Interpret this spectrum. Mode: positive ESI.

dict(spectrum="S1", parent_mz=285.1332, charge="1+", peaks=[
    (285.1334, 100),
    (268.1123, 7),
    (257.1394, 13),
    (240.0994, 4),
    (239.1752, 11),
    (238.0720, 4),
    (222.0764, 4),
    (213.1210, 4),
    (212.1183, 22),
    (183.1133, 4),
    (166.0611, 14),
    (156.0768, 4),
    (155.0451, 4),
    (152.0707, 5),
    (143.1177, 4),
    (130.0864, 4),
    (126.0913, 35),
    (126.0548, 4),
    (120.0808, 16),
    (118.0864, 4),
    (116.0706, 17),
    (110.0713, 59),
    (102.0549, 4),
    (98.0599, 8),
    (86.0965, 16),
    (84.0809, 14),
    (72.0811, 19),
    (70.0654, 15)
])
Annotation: Tentative composition C15H17N4O2+. This scan alone may not settle the call. Eluted at 50 s.
Ranked candidates: CYCLO(-HIS-PHE), O=C1NC(Cc2cnc[nH]2)C(=O)NC1Cc1ccccc1 as [M+H]+ 0.34; Phe-his, NC(Cc1ccccc1)C(=O)NC(Cc1cnc[nH]1)C(=O)O as [M+H-H2O]+ 0.03; not listed 0.63
Peaks: 70.0654 C4H8N+; 72.0811 C4H10N+; 84.0809 C5H10N+; 86.0965 C5H12N+ (loss of C10H5N3O2); 98.0599 C5H8NO+ (loss of C10H9N3O); 102.0549 C4H8NO2+ (loss of C11H9N3); 110.0713 C5H8N3+ (loss of C10H9NO2); 116.0706 C5H10NO2+ (loss of C10H7N3); 118.0864 C5H12NO2+ (loss of C10H5N3); 120.0808 C8H10N+ (loss of C7H7N3O2); 126.0548 C6H8NO2+ (loss of C9H9N3); 126.0913 C7H12NO+ (loss of C8H5N3O); 130.0864 C6H12NO2+ (loss of C9H5N3); 152.0707 C8H10NO2+ (loss of C7H7N3); 156.0768 C6H10N3O2+ (loss of C9H7N); 166.0611 C7H8N3O2+ (loss of C8H9N); 212.1183 C13H14N3+ (loss of C2H3NO2); 257.1394 C14H17N4O+ (loss of CO); 285.1334 C15H17N4O2+ (precursor)

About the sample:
Sample origin: Mus musculus
MS platform: Q Exactive
Preparation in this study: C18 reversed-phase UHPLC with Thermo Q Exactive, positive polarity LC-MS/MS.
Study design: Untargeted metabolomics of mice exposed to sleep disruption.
This injection: method: C18 reversed-phase UHPLC, positive mode, Q Exactive; treatment: sleep disruption (group not specified); strain: C57BL/6N
Project: ONR MouseStudy
Accession: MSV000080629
